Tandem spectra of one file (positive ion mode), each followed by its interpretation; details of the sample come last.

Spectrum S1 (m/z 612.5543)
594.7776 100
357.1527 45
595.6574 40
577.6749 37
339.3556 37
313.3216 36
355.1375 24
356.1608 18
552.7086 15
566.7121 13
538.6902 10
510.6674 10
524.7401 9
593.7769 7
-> Ion formula probably C37H74NO5+. Some main peaks are unassigned, so the spectrum may be mixed. Observed at 61.8 min.

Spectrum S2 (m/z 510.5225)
492.5096 100 C33H66NO+ (H2O lost)
155.1173 67
397.4207 55
154.1219 41 C9H16NO+
153.1373 41
104.1066 39 C5H14NO+
211.2043 38 C14H27O+
282.3122 31
267.2674 30 C18H35O+
244.2619 30 C15H34NO+
97.1005 29 C7H13+
239.2369 29 C16H31O+
170.1411 28
184.0719 26
-> Ion C33H68NO2+, likely [M+H]+ of C33H67NO2; structure open. Observed at 60.6 min.

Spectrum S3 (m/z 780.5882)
392.3192 100
389.3631 40 C23H49O4+
762.7029 16
639.6317 5
393.0125 5
-> Ion formula probably C45H83NO7P+. Likely class: Glycerophospholipids. Observed at 61.7 min.

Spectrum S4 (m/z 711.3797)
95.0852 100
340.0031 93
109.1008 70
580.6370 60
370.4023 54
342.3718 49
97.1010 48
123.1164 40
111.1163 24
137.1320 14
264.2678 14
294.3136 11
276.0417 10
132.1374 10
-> By mass alone: 137.1320 C10H17+, 132.1374 C7H18NO+, 123.1164 C9H15+, 111.1163 C8H15+, 109.1008 C8H13+, 97.1010 C7H13+, 95.0852 C7H11+. No formula scored well. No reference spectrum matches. Observed at 61.7 min.

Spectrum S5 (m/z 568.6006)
568.5997 100 C37H78NO2+ precursor
300.3252 38 C19H42NO+
268.2708 7
267.2675 7 C18H35O+
296.3304 4 C20H42N+
550.5936 2 C37H76NO+ (H2O lost)
97.1010 2 C7H13+
312.3252 2 C20H42NO+
269.2738 1
111.1166 1
272.2941 1
328.3564 1
-> Ion formula probably C37H78NO2+. This scan alone may not settle the call. Observed at 62.0 min.

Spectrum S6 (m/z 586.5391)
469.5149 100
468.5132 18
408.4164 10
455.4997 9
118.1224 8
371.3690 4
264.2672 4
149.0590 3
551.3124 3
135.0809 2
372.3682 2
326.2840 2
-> Ion formula probably C35H72NO5+. This scan alone may not settle the call. Observed at 61.6 min.

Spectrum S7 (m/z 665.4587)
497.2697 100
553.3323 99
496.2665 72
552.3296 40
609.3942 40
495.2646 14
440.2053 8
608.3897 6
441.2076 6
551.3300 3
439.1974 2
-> Ion formula probably C42H64O4P+. The selected precursor is its M+2 isotope peak. Observed at 60.6 min.

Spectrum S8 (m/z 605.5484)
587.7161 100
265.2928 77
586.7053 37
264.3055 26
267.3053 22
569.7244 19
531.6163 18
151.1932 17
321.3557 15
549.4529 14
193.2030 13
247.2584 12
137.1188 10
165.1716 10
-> Ion formula probably C39H73O4+. Observed at 61.1 min.

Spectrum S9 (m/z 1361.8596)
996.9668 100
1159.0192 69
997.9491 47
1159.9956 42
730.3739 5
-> [M+Na]+ of C68H126N2O23; a weak lead is CCCCCCCCCCCCCC=CC(O)C(COC1OC(CO)C(OC2OC(CO)C(OC3OC(CO)C(O)C(O)C3NC(C)=O)C(OC3OC(CO)C(O)C(O)C3O)C2O)C(O)C1O)NC(=O)CCCCCCCCCCCCCCCCCCCCCCC or something close to it. This scan alone may not settle the call. Observed at 61.4 min.

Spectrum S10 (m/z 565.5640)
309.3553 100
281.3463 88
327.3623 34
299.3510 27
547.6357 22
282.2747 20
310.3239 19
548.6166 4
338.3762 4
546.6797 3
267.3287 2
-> Ion formula C36H73N2O2+; adduct and structure open. This scan alone may not settle the call. Some main peaks are unassigned, so the spectrum may be mixed. Observed at 61.0 min.

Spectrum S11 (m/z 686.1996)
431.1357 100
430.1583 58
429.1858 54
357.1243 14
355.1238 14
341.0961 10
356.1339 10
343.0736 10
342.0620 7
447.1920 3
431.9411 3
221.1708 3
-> Likely siloxane background ion. This scan alone may not settle the call. Observed at 61.5 min.

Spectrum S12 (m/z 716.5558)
378.3173 100 C27H40N+
339.3452 24
392.3367 19
698.6926 18
325.3309 4
364.3412 3
379.1822 2
575.6186 2
-> Ion C40H79NO7P+, likely [M+H]+ of C40H78NO7P; structure open. Likely class: Glycerophospholipids. This scan alone may not settle the call. Observed at 60.5 min.

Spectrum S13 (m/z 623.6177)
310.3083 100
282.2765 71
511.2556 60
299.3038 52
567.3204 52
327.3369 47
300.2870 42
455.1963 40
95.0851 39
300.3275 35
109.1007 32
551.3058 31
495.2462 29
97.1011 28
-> Likely inorganic or metal-containing ion. This scan alone may not settle the call. Observed at 61.1 min.

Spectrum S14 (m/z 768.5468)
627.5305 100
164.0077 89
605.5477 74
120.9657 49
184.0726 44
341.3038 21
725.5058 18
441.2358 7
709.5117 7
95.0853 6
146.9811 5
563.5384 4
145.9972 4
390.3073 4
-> Precursor loses C2H8NO4P to 627.5305. By mass alone: 95.0853 C7H11+. No formula scored well. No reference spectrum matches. Observed at 60.2 min.

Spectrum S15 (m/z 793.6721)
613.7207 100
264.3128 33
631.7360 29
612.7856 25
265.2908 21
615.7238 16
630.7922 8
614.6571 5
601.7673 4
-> Ion formula probably C48H90NO7+. The selected precursor is its M+1 isotope peak. Observed at 61.9 min.

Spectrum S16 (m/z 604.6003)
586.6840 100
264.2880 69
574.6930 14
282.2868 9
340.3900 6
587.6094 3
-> Ion formula C40H78NO2+; adduct and structure open. This scan alone may not settle the call. Some main peaks are unassigned, so the spectrum may be mixed. Observed at 61.9 min.

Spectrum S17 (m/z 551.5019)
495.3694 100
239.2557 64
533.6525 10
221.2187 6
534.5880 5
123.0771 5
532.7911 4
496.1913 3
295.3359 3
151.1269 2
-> Ion formula C35H67O4+; adduct and structure open. This scan alone may not settle the call. Observed at 61.6 min.

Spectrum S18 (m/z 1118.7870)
264.2677 100 C18H34N+
252.2684 15 C17H34N+
282.2783 15 C18H36NO+
97.0281 4 C5H5O2+
616.6499 4
106.8954 4
276.7917 4
594.6141 4
679.4772 4
477.8815 3
644.9318 3
651.3848 3
111.9831 3
401.0272 3
-> [M+H-H2O]+ of C60H113NO18; a weak lead is CCCCCCCCCCCCCC=CC(O)C(COC1OC(CO)C(OC2OC(CO)C(OC3OC(CO)C(O)C(O)C3O)C(O)C2O)C(O)C1O)NC(=O)CCCCCCCCCCCCCCCCCCCCCCC or something close to it. Likely class: Sphingolipids. Observed at 62.2 min.
Structure candidates for C60H113NO18 [M+H-H2O]+, most likely first: CCCCCCCCCCCCCC=CC(O)C(COC1OC(CO)C(OC2OC(CO)C(OC3OC(CO)C(O)C(O)C3O)C(O)C2O)C(O)C1O)NC(=O)CCCCCCCCCCCCCCCCCCCCCCC 12%; CCCCCCCCCCCCCC=CC(O)C(COC1OC(CO)C(O)C(OC2OC(CO)C(O)C(O)C2O)C1OC1OC(CO)C(O)C(O)C1O)NC(=O)CCCCCCCCCCCCCCCCCCCCCCC 7%; CCCCCCCCCCCCCC=CC(O)C(COC1OC(COC2OC(CO)C(OC3OC(CO)C(O)C(O)C3O)C(O)C2O)C(O)C(O)C1O)NC(=O)CCCCCCCCCCCCCCCCCCCCCCC 6%; iGb3Cer d18:1/24:0, CCCCCCCCCCCCCC=CC(O)C(COC1OC(CO)C(OC2OC(CO)C(O)C(OC3OC(CO)C(O)C(O)C3O)C2O)C(O)C1O)NC(=O)CCCCCCCCCCCCCCCCCCCCCCC 6%; something else 69%

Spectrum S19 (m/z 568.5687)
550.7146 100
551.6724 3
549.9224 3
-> Likely inorganic or metal-containing ion. This scan alone may not settle the call. Observed at 60.8 min.

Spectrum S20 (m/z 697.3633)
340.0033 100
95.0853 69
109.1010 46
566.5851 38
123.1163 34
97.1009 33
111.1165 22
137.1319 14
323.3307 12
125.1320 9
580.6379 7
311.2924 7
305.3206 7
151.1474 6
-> By mass alone: 151.1474 C11H19+, 137.1319 C10H17+, 125.1320 C9H17+, 123.1163 C9H15+, 111.1165 C8H15+, 109.1010 C8H13+, 97.1009 C7H13+, 95.0853 C7H11+. No formula scored well. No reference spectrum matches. Observed at 61.2 min.

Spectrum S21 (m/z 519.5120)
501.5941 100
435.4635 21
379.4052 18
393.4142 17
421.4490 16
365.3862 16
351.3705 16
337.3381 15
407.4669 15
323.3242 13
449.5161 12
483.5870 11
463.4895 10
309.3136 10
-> Ion formula probably C35H67O2+. This scan alone may not settle the call. Some main peaks are unassigned, so the spectrum may be mixed. Observed at 61.3 min.

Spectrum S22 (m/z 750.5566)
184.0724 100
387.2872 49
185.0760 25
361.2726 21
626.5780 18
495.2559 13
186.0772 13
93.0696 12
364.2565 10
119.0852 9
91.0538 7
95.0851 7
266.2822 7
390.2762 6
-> By mass alone: 119.0852 C9H11+, 95.0851 C7H11+, 93.0696 C7H9+, 91.0538 C7H7+. No formula scored well. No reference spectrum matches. Observed at 61.6 min.

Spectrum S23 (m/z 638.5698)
283.2619 100 C18H35O2+
311.2929 98 C20H39O2+
620.6338 13
424.4158 5 C27H54NO2+
296.3302 5 C20H42N+
267.2685 4 C18H35O+
323.3300 4 C22H43O+
352.3918 4
619.6881 3
353.3958 3
310.3080 2
-> Ion C39H76NO5+, likely [M+NH4]+ of C39H72O5; structure open. This scan alone may not settle the call. Observed at 62.2 min.

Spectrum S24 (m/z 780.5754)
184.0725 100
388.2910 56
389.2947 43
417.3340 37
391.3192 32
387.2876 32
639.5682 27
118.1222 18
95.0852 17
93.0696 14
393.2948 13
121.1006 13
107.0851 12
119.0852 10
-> By mass alone: 121.1006 C9H13+, 119.0852 C9H11+, 118.1222 C6H16NO+, 107.0851 C8H11+, 95.0852 C7H11+, 93.0696 C7H9+. No formula scored well. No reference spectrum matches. Observed at 60.7 min.

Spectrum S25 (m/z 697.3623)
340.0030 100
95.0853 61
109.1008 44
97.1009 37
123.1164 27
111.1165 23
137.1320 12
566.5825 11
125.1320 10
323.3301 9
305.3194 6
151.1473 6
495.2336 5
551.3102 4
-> By mass alone: 151.1473 C11H19+, 137.1320 C10H17+, 125.1320 C9H17+, 123.1164 C9H15+, 111.1165 C8H15+, 109.1008 C8H13+, 97.1009 C7H13+, 95.0853 C7H11+. No formula scored well. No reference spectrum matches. Observed at 60.1 min.

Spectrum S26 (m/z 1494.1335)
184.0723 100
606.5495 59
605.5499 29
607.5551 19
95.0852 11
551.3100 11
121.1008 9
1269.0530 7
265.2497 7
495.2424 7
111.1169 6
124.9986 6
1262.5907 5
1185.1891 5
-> By mass alone: 121.1008 C9H13+, 111.1169 C8H15+, 95.0852 C7H11+. No formula scored well. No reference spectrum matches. Observed at 60.0 min.

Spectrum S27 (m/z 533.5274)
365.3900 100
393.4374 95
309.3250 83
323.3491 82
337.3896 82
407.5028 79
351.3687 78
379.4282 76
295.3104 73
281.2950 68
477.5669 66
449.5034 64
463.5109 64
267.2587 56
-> Ion formula C36H69O2+; adduct and structure open. This scan alone may not settle the call. Some main peaks are unassigned, so the spectrum may be mixed. Observed at 62.0 min.

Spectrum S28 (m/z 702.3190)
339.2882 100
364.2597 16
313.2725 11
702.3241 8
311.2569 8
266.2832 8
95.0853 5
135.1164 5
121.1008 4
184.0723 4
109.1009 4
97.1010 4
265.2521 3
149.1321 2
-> By mass alone: 95.0853 C7H11+. Tentative formulas, best first: C29H52NO18+ (score 0.11, explains 100%). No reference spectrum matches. Observed at 60.4 min.

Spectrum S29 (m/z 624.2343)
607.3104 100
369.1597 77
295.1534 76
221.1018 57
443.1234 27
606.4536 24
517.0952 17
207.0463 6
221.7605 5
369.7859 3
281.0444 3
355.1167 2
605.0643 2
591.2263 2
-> Likely siloxane background ion. This scan alone may not settle the call. Observed at 62.1 min.

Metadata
Species: Homo sapiens
MS platform: LTQ Orbitrap Velos
Time: 0 h
Material: primary lung fibroblasts
Method: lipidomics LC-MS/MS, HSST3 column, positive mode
Treatment: mock infection (control)
Dataset: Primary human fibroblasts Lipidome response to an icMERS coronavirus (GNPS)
